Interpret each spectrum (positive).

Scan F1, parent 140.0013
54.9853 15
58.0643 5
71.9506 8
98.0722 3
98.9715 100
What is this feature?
Reads as inorganic or metal-containing ion. Estimated probability 0.80. RT = 5 s

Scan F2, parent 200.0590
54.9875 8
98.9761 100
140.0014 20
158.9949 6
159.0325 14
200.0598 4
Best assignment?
Reads as calcium adduct ion (CaC7H14NO3+). Estimated probability 0.58. RT = 6 s

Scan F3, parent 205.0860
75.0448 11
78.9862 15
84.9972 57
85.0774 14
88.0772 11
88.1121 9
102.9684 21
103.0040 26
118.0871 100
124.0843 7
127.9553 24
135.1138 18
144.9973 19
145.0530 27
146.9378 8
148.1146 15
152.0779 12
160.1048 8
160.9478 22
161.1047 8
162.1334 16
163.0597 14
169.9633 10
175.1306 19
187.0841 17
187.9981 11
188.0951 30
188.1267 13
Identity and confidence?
Reads as calcium adduct ion (CaC6H17N2O3+). A better scan would help confirm this. Estimated probability 0.66. RT = 9 s

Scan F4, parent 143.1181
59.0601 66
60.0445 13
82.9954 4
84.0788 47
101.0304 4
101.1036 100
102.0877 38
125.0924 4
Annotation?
Best ion formula, uncertain: C7H15N2O+. This spectrum alone may not be enough to confirm it. RT = 11 s

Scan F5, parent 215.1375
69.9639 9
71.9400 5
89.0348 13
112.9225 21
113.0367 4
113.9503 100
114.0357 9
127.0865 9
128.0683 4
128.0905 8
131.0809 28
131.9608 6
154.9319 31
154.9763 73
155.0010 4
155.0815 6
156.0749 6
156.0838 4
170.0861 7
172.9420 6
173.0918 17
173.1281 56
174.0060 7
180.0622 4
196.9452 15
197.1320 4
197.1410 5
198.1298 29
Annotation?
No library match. No confident formula. Losses from the precursor: C2H2O to 173.1281, C3H6 to 173.0918. Low-mass fragments fit 173.0918 C7H13N2O3+, 131.0809 C5H11N2O2+. RT = 11 s

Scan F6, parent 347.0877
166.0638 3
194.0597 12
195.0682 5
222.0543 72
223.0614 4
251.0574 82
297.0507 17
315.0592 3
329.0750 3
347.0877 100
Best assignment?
Peaks explained: 297.0507 C15H9N2O5+, 223.0614 C11H11O5+, 222.0543 C14H8NO2+, 194.0597 C13H8NO+. [M+H]+ of C16H14N2O7; a weak lead is COC(=O)c1c(C)nc(CO)c(C(=O)O)c1-c1ccccc1[N+](=O)[O-] or something close to it. Likely class: Benzene and substituted derivatives. Estimated probability 0.52. RT = 21 s.
Structure candidates for C16H14N2O7 [M+H]+, most likely first: COC(=O)c1c(C)nc(CO)c(C(=O)O)c1-c1ccccc1[N+](=O)[O-] (35%); COC(=O)c1c(C)nc(CO)c(C(=O)O)c1-c1cccc([N+](=O)[O-])c1 (in silico) (4%); something else (61%)

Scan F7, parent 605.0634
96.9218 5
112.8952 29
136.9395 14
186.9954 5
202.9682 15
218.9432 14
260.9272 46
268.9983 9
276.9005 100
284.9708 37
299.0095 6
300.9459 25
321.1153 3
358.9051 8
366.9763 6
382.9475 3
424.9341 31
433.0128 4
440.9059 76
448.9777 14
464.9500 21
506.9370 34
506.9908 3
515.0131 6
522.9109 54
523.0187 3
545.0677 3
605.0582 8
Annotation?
Reads as inorganic or metal-containing ion. Estimated probability 0.80. RT = 21 s

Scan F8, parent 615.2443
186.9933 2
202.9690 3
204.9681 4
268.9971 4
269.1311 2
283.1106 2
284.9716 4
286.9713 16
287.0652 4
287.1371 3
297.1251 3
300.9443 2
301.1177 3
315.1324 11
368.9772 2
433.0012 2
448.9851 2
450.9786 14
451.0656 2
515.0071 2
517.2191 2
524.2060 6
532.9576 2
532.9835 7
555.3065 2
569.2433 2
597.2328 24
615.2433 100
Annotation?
Fragment formulas: 597.2328 C33H33N4O7+, 301.1177 C16H17N2O4+, 297.1251 C17H17N2O3+, 287.0652 C14H11N2O5+. Ion C33H35N4O8+, likely [M+H]+ of C33H34N4O8; structure open. Estimated probability 0.79. RT = 22 s.
Structure candidates for C33H34N4O8 [M+H]+, most likely first: COc1cc(-c2ccc(N3CCCN(c4ccc(-c5cc(OC)c(C(=O)O)c(OC)c5)cn4)CC3)nc2)cc(OC)c1C(=O)O (20%); something else (80%)

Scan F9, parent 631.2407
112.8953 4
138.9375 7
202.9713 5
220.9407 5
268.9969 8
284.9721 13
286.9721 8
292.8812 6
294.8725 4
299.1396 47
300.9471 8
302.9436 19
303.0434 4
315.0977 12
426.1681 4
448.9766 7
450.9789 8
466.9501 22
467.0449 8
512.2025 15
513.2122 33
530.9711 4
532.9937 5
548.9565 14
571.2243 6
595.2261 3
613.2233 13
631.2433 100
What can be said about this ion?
Ion formula C33H35N4O9+; adduct and structure open. A better scan would help confirm this. RT = 22 s

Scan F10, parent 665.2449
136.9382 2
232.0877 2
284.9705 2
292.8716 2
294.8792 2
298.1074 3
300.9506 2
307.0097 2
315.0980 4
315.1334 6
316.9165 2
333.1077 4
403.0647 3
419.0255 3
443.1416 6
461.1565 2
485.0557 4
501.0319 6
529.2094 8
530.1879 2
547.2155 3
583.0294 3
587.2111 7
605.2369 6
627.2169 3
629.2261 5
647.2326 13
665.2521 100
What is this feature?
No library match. Ranked ion formulas (unconfirmed): C33H37N4O11+, score 0.12. Losses from the precursor: 2 H2O to 629.2261. RT = 22 s

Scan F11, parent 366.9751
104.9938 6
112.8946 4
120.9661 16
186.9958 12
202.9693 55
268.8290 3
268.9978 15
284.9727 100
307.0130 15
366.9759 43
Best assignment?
Reads as inorganic or metal-containing ion. Estimated probability 0.80. RT = 24 s

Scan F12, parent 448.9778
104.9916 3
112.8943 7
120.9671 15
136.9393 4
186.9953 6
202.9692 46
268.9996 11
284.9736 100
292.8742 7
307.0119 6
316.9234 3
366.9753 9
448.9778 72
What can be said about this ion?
Reads as inorganic or metal-containing ion. Estimated probability 0.80. RT = 24 s

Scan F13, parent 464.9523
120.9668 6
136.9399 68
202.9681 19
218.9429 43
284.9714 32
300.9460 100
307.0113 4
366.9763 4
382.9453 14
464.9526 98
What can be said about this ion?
Reads as inorganic or metal-containing ion. Estimated probability 0.80. RT = 24 s

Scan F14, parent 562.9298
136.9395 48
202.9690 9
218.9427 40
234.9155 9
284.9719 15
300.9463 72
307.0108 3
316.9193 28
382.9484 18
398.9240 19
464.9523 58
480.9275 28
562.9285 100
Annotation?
Reads as inorganic or metal-containing ion. Estimated probability 0.80. RT = 25 s

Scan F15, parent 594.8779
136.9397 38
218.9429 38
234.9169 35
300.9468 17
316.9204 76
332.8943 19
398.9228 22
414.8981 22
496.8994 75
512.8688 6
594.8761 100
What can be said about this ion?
Reads as inorganic or metal-containing ion. Estimated probability 0.80. RT = 25 s

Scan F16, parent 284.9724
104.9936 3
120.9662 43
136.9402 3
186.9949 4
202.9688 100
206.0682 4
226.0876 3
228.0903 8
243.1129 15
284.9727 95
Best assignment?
Reads as salt cluster ion (C6H9O6Na3K+). Estimated probability 0.97. RT = 26 s

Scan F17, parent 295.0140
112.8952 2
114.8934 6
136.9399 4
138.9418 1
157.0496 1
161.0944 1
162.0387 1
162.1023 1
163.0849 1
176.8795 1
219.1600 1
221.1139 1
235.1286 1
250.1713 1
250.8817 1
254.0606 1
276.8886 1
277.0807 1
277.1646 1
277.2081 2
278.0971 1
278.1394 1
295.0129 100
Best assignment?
Reads as inorganic or metal-containing ion. A better scan would help confirm this. Estimated probability 0.78. RT = 26 s

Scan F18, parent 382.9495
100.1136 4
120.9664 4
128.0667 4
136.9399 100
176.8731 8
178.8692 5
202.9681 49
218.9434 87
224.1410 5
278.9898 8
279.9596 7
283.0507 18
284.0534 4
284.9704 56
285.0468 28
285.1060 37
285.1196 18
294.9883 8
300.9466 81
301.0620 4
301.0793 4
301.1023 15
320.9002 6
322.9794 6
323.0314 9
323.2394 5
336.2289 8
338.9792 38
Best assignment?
Reads as inorganic or metal-containing ion. Estimated probability 0.80. RT = 27 s

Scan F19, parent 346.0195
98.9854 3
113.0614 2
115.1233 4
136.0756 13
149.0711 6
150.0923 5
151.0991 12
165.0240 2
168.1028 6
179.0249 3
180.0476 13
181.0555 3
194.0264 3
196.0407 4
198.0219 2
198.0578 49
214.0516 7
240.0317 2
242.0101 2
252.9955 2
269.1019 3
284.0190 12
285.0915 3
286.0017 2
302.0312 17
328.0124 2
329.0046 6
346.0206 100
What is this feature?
Reads as metal adduct ion. Estimated probability 0.55. RT = 29 s

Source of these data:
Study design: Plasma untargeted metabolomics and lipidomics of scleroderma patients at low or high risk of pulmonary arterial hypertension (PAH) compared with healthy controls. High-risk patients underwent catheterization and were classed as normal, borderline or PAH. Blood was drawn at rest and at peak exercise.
Run type: pooled QC
Method: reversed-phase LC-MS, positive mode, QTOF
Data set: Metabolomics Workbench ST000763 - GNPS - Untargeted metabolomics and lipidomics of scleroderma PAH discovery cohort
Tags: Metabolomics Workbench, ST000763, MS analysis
